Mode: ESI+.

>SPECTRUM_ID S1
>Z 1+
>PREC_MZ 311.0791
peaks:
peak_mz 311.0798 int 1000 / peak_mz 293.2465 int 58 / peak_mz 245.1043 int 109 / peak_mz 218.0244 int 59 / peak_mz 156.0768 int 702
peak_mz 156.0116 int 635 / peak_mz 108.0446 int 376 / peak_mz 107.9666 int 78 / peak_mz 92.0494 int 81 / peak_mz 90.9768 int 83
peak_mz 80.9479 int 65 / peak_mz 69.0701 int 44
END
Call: [M+H]+ of C12H14N4O4S, probably Sulfadimethoxine, COc1cc(NS(=O)(=O)c2ccc(N)cc2)nc(OC)n1. Class: Benzene and substituted derivatives. Retention time: 6.8 min.
Ranked candidates for C12H14N4O4S [M+H]+: 77% Sulfadimethoxine, COc1cc(NS(=O)(=O)c2ccc(N)cc2)nc(OC)n1 | 9% sulphamoprine, COc1cc(OC)nc(NS(=O)(=O)c2ccc(N)cc2)n1 | 5% Sulfadoxine, COc1ncnc(NS(=O)(=O)c2ccc(N)cc2)c1OC | 9% none of these
Fragment ions: 69.0701 = C5H9+ | 92.0494 = C6H6N+ (piece *c1ccc(N)cc1) | 108.0446 = C6H6NO+ | 156.0116 = C6H6NO2S+ (piece *S(=O)(=O)c1ccc(N)cc1) | 156.0768 = C6H10N3O2+ (piece *Nc1cc(OC)nc(OC)n1) | 311.0798 = precursor

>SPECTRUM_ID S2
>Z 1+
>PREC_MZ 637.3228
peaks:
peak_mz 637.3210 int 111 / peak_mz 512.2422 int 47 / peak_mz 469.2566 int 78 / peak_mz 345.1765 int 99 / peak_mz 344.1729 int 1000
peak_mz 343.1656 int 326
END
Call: Ion C34H45N4O8+, likely [2M+H]+ of C17H22N2O4; structure open. This ion alone may not settle the call. Retention time: 3.6 min.
Fragment ions: 343.1656 = C19H23N2O4+ | 344.1729 = C19H24N2O4+• | 512.2422 = C32H34NO5+ | 637.3210 = precursor

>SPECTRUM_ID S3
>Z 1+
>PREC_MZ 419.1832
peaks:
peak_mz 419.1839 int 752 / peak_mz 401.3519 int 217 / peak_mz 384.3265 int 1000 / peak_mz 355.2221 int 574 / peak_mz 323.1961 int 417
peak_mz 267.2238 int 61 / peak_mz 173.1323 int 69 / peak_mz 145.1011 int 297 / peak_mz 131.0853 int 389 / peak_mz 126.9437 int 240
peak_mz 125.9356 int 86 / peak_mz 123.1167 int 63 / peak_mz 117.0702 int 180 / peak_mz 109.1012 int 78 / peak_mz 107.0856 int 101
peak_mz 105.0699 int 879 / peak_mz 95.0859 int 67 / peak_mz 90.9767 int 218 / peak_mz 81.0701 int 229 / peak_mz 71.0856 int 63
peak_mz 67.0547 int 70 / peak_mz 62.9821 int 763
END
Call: Low-mass fragments fit 173.1323 C13H17+, 145.1011 C11H13+, 131.0853 C10H11+, 123.1167 C9H15+, 117.0702 C9H9+, 109.1012 C8H13+, 107.0856 C8H11+, 105.0699 C8H9+, 95.0859 C7H11+, 81.0701 C6H9+, 71.0856 C5H11+, 67.0547 C5H7+. Retention time: 5.5 min.

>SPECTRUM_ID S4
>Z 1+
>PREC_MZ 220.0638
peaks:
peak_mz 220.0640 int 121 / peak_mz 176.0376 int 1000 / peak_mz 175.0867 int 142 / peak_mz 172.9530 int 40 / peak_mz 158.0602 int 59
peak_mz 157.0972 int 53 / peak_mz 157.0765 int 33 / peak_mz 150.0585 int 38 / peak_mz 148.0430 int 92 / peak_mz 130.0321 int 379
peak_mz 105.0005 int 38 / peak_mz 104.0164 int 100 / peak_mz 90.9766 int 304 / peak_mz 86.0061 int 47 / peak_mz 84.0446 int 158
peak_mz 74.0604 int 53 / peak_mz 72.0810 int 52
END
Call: Ion formula probably C8H14NO4S+. Retention time: 0.4 min.
Fragment ions: 72.0810 = C4H10N+ | 74.0604 = C3H8NO+ | 84.0446 = C4H6NO+ | 86.0061 = C3H4NS+ | 104.0164 = C3H6NOS+ | 130.0321 = C5H8NOS+ (C3H6O3 lost) | 148.0430 = C5H10NO2S+ (C3H4O2 lost) | 176.0376 = C6H10NO3S+ (C2H4O lost) | 220.0640 = precursor

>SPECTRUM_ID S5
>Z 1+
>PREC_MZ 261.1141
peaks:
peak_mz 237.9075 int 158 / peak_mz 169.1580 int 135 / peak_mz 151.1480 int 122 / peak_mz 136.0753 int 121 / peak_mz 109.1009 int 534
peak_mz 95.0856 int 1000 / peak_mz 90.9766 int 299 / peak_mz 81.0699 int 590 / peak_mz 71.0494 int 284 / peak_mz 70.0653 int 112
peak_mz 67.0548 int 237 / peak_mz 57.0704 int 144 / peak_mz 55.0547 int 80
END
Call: Low-mass fragments fit 151.1480 C11H19+, 109.1009 C8H13+, 95.0856 C7H11+, 81.0699 C6H9+, 71.0494 C4H7O+, 70.0653 C4H8N+, 67.0548 C5H7+, 57.0704 C4H9+, 55.0547 C4H7+. Retention time: 2.8 min.

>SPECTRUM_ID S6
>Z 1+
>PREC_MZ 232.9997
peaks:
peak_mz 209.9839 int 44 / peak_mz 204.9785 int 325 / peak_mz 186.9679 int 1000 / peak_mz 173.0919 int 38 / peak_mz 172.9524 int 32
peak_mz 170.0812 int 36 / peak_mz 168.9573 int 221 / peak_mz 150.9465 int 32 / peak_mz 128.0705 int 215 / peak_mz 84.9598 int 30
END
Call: Reads as inorganic or metal-containing ion. Retention time: 0.3 min.

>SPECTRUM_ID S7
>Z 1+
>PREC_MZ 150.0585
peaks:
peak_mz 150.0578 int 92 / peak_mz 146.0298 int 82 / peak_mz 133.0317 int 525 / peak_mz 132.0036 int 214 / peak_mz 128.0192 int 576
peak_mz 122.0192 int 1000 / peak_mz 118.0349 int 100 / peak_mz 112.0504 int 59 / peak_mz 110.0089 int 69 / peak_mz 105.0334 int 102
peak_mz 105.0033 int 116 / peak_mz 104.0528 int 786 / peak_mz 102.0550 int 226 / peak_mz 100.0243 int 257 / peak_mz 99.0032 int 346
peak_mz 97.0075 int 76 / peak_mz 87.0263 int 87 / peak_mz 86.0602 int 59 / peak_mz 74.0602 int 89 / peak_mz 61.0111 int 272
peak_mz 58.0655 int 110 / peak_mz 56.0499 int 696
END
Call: Methionine, CSCCC(N)C(=O)O; C5H11NO2S, [M+H]+. No standard was run. Class: Carboxylic acids and derivatives. Retention time: 0.4 min.
Ranked candidates for C5H11NO2S [M+H]+: 91% Methionine, CSCCC(N)C(=O)O | 9% none of these
Fragment ions: 56.0499 = C3H6N+ (C2H6O2S lost) | 58.0655 = C3H8N+ (C2H4O2S lost) | 61.0111 = C2H5S+ (C3H7NO2 lost) | 74.0602 = C3H8NO+ (C2H4OS lost) | 86.0602 = C4H8NO+ (CH4OS lost) | 87.0263 = C4H7S+ (CH5NO2 lost) | 102.0550 = C4H8NO2+ (CH4S lost) | 104.0528 = C4H10NS+ (CH2O2 lost) | 133.0317 = C5H9O2S+ (NH3 lost) | 150.0578 = precursor

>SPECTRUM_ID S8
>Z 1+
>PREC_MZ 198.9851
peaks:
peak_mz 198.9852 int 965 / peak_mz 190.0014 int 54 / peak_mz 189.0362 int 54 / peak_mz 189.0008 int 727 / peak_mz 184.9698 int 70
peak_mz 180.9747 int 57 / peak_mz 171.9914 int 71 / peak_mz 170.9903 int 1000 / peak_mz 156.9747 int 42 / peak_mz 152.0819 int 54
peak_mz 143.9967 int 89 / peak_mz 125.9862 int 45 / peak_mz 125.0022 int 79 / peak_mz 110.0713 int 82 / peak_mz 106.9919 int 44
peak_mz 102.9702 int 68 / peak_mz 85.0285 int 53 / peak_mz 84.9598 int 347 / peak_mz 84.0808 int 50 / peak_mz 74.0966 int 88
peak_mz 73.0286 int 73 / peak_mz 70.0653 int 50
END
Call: Probably not a sample metabolite as such: calcium adduct ion, CaC5H7N2O2S+. Retention time: 0.3 min.

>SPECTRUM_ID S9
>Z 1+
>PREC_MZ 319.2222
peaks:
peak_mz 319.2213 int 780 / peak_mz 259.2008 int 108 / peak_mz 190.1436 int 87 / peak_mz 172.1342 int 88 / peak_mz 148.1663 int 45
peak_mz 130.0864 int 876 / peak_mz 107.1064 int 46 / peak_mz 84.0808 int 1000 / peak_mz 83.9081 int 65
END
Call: Ion C15H31N2O5+, likely [M+H]+ of C15H30N2O5; structure open. Class: Carboxylic acids and derivatives. Retention time: 1.1 min.
Ranked candidates for C15H30N2O5 [M+H]+: 35% Pegvaliase, COCCOCCCCCC(=O)NCCCCC(N)C(=O)O | 65% none of these
Fragment ions: 84.0808 = C5H10N+ | 130.0864 = C6H12NO2+ | 190.1436 = C9H20NO3+ | 259.2008 = C13H27N2O3+ (C2H4O2 lost) | 319.2213 = precursor

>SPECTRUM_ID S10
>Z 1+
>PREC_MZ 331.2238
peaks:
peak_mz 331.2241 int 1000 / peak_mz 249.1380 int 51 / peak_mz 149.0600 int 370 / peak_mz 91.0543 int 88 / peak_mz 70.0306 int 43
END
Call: Ion formula probably C19H32NaO3+. This ion alone may not settle the call. Retention time: 7.5 min.
Fragment ions: 91.0543 = C7H7+ | 149.0600 = C9H9O2+ | 331.2241 = precursor

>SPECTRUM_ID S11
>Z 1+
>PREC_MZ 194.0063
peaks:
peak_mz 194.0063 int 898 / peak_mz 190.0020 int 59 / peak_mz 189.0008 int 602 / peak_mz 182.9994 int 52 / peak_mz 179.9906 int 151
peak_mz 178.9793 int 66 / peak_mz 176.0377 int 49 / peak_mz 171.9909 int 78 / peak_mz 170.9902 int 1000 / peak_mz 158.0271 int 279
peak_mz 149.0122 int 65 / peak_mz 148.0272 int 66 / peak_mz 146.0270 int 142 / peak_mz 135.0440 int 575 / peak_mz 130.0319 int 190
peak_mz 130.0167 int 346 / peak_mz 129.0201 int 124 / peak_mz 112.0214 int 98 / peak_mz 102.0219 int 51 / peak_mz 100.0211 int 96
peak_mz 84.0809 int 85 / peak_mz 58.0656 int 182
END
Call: Unknown. Retention time: 0.3 min.

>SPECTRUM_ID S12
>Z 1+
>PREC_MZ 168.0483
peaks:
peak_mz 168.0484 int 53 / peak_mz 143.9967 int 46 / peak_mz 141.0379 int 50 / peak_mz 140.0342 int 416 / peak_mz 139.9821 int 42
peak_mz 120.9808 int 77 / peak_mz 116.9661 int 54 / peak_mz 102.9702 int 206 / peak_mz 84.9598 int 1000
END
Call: Ion formula C7H7N2O3+; adduct and structure open. What was isolated is the M+1 isotope of that ion. Retention time: 0.7 min.

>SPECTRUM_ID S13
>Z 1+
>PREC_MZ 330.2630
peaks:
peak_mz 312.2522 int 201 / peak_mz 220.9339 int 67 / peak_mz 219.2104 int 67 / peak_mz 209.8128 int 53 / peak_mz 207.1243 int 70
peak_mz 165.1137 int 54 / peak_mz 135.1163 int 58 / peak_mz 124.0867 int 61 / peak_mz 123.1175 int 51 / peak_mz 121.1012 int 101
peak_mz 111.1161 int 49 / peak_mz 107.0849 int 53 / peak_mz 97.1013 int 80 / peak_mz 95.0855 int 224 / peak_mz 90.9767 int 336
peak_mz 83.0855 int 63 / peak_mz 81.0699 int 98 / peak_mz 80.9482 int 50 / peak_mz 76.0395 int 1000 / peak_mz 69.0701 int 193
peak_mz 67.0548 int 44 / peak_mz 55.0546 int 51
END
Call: [M+H]+ of C18H35NO4; a weak lead is 3-hydroxyhexadecanoyl glycine, CCCCCCCCCCCCCC(O)CC(=O)NCC(=O)O or something close to it. Class: Carboxylic acids and derivatives. Retention time: 6.5 min.
Ranked candidates for C18H35NO4 [M+H]+: 69% 3-hydroxyhexadecanoyl glycine, CCCCCCCCCCCCCC(O)CC(=O)NCC(=O)O | 31% none of these
Fragment ions: 55.0546 = C4H7+ | 67.0548 = C5H7+ | 69.0701 = C5H9+ | 76.0395 = C2H6NO2+ | 81.0699 = C6H9+ | 83.0855 = C6H11+ | 95.0855 = C7H11+ | 97.1013 = C7H13+ | 107.0849 = C8H11+ | 111.1161 = C8H15+ | 121.1012 = C9H13+ | 123.1175 = C9H15+ | 135.1163 = C10H15+ | 219.2104 = C16H27+ | 312.2522 = C18H34NO3+ (H2O lost)

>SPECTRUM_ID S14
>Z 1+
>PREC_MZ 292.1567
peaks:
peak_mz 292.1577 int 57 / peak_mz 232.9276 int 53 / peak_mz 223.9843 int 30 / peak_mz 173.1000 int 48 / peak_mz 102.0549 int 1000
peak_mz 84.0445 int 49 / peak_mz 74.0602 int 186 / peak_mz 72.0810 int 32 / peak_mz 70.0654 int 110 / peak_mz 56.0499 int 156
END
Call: Low-mass fragments fit 102.0549 C4H8NO2+, 74.0602 C3H8NO+, 70.0654 C4H8N+, 56.0499 C3H6N+. Tentative formulas, best first: C13H26NO4S+, score 0.44. Retention time: 0.5 min.

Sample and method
Species: Mus musculus
Mass spectrometer: Q Exactive
Preparation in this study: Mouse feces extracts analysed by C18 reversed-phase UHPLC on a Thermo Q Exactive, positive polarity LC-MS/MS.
Material: feces
Genotype: Fpr1 knockout
Medium: low-fat diet
Data set: SEED - Fpr1
